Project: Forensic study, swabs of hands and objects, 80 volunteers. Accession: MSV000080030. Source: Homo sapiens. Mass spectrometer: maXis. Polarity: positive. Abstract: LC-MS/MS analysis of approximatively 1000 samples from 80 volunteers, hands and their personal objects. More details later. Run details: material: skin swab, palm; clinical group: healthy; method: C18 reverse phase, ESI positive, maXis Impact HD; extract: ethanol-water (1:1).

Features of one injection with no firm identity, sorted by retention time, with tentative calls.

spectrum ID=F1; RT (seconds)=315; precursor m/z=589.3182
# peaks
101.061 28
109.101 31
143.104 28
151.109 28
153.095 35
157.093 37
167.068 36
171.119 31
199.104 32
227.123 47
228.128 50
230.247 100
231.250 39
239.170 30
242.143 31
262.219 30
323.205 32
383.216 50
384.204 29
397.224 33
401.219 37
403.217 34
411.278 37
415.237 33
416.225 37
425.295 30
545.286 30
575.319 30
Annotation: Ion formula C29H49O12+; adduct and structure open. This scan alone may not settle the call. Some main peaks are unassigned, so the spectrum may be mixed.

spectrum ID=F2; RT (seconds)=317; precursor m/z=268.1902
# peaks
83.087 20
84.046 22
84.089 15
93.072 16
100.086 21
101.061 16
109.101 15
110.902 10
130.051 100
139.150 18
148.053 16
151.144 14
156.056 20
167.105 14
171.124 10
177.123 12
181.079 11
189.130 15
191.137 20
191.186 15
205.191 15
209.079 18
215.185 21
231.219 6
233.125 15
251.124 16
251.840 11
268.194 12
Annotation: Best ion formula, uncertain: C15H26NO3+. Some main peaks are unassigned, so the spectrum may be mixed.

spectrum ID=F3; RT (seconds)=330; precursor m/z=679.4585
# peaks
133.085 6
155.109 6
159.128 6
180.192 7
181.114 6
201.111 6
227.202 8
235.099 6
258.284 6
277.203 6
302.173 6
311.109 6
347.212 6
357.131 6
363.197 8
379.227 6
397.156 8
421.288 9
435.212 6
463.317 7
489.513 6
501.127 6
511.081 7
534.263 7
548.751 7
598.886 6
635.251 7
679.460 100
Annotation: Best ion formula, uncertain: C33H68NaO12+. Another ion of the same compound would help confirm this.

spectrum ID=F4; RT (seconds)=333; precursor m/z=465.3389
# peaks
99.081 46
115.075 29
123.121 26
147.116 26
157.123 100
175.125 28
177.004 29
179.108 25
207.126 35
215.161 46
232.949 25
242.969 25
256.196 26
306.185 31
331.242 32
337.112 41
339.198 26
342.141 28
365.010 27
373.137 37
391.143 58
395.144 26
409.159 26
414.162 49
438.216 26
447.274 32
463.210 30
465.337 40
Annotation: Best ion formula, uncertain: C24H49O8+. This scan alone may not settle the call. Some main peaks are unassigned, so the spectrum may be mixed.

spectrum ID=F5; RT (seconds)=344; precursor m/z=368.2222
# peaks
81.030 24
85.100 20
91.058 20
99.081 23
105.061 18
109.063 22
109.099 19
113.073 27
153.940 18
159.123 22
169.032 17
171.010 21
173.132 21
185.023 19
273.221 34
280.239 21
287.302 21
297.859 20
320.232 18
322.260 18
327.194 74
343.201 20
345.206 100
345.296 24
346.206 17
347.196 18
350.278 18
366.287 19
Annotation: Best ion formula, uncertain: C23H30NO3+. Some main peaks are unassigned, so the spectrum may be mixed.

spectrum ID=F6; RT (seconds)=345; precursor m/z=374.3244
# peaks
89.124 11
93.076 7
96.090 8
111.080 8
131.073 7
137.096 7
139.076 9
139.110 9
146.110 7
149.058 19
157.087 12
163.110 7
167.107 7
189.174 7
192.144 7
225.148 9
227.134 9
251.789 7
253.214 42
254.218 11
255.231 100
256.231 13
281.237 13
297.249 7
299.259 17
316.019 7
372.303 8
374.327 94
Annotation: Best ion formula, uncertain: C21H44NO4+. This scan alone may not settle the call.

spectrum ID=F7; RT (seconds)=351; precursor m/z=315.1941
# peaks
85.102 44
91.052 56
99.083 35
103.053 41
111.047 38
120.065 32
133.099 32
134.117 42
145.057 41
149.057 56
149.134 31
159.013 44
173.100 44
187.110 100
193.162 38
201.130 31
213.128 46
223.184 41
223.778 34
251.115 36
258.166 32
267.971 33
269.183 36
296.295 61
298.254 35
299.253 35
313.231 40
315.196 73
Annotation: C20H27O3+; most likely C20H26O3 as [M+H]+. No structure assigned. Some main peaks are unassigned, so the spectrum may be mixed.

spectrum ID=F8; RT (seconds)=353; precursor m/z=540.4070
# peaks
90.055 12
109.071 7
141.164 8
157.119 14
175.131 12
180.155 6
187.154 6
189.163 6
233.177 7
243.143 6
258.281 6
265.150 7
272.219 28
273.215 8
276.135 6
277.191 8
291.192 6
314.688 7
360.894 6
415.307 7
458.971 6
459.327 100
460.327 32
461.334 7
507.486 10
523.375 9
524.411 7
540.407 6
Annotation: By mass alone: 141.164 C10H21+, 90.055 C3H8NO2+. No formula scored well. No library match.

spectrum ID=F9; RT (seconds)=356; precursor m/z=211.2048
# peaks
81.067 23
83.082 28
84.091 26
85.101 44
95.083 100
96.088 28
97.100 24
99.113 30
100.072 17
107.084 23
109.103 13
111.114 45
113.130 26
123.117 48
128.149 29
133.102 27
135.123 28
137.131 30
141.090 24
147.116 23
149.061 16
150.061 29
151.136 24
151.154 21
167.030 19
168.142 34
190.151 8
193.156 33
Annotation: Best ion formula, uncertain: C14H27O+. Some main peaks are unassigned, so the spectrum may be mixed.

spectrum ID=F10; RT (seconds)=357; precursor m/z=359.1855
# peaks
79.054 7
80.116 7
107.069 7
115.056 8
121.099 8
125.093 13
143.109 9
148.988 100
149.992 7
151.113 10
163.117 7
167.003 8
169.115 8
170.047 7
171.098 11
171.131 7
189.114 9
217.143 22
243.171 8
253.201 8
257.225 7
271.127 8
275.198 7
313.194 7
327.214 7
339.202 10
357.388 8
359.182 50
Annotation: By mass alone: 107.069 C4H11O3+, 79.054 C6H7+. No formula scored well. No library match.

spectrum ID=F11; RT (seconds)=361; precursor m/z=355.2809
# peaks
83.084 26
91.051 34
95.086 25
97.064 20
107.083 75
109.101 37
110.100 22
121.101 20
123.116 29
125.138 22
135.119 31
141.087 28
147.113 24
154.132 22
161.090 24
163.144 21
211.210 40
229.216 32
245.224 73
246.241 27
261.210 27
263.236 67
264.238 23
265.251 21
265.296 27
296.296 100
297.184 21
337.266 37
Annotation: Best ion formula, uncertain: C21H39O4+. This scan alone may not settle the call. Some main peaks are unassigned, so the spectrum may be mixed.

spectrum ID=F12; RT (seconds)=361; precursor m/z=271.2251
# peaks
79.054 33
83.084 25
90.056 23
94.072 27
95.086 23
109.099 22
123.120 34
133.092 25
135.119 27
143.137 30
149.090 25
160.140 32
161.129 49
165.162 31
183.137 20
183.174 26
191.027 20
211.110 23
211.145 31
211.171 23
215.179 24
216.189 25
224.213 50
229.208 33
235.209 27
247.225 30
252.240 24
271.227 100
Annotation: Best ion formula, uncertain: C16H31O3+.

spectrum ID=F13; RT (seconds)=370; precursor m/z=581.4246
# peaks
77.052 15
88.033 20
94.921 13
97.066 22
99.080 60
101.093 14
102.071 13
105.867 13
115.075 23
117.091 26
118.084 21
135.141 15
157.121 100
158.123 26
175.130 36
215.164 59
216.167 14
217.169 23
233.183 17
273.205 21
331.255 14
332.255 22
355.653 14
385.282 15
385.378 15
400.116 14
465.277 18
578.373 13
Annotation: Best ion formula, uncertain: C30H61O10+. Some main peaks are unassigned, so the spectrum may be mixed.

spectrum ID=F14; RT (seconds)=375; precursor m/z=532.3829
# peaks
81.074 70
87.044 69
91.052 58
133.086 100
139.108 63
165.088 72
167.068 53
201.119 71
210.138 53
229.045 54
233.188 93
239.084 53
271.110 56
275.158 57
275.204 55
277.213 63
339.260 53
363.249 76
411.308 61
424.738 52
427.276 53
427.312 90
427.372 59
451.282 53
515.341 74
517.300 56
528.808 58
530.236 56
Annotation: Best ion formula, uncertain: C28H54NO8+.

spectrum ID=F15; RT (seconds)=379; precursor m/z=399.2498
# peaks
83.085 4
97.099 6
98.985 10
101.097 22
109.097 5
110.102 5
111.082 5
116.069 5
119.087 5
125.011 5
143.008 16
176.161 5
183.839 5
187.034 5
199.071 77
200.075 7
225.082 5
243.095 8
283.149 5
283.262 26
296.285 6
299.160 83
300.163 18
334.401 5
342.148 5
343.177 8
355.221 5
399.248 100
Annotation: [M+H]+ of C18H39O7P; probably Tri(butoxyethyl)phosphate, CCCCOCCOP(=O)(OCCOCCCC)OCCOCCCC or a near isomer. Class: Organic phosphoric acids and derivatives. This scan alone may not settle the call.
Assigned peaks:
399.248: precursor
355.221: C16H36O6P+
299.160: C12H28O6P+
199.071: C6H16O5P+
98.985: H4O4P+
83.085: C6H11+
Ranked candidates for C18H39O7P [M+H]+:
Tri(butoxyethyl)phosphate, CCCCOCCOP(=O)(OCCOCCCC)OCCOCCCC 0.45
tris[1-(2-methylpropoxy)ethyl] phosphate, CC(C)COC(C)OP(=O)(OC(C)OCC(C)C)OC(C)OCC(C)C 0.04
other 0.51

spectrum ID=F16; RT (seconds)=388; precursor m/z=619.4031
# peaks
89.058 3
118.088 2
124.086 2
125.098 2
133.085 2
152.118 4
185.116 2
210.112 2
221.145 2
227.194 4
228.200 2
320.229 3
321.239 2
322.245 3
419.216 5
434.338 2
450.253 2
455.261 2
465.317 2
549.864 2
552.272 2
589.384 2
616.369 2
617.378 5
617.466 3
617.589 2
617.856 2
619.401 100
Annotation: Best ion formula, uncertain: C30H60NaO11+. Another ion of the same compound would help confirm this.

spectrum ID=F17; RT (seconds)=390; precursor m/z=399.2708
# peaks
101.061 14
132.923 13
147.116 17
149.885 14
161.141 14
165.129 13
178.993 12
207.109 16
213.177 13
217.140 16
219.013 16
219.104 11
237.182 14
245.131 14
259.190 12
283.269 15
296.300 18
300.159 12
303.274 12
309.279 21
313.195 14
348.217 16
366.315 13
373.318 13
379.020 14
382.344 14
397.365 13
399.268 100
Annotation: Best ion formula, uncertain: C20H40NaO6+. Another ion of the same compound would help confirm this.

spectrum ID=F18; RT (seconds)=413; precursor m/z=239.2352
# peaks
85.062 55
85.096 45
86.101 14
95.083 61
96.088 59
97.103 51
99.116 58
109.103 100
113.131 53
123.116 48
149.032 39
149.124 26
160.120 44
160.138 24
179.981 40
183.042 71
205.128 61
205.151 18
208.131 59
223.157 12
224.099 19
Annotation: By mass alone: 113.131 C8H17+, 99.116 C7H15+. No formula scored well. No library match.

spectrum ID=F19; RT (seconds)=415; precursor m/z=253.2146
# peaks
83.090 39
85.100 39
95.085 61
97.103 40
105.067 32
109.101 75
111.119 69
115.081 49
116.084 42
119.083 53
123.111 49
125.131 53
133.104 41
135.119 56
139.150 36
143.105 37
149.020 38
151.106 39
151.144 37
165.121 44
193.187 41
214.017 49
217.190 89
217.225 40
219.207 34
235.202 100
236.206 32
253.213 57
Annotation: By mass alone: 125.131 C9H17+, 109.101 C8H13+, 95.085 C7H11+, 85.100 C6H13+. No formula scored well. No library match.
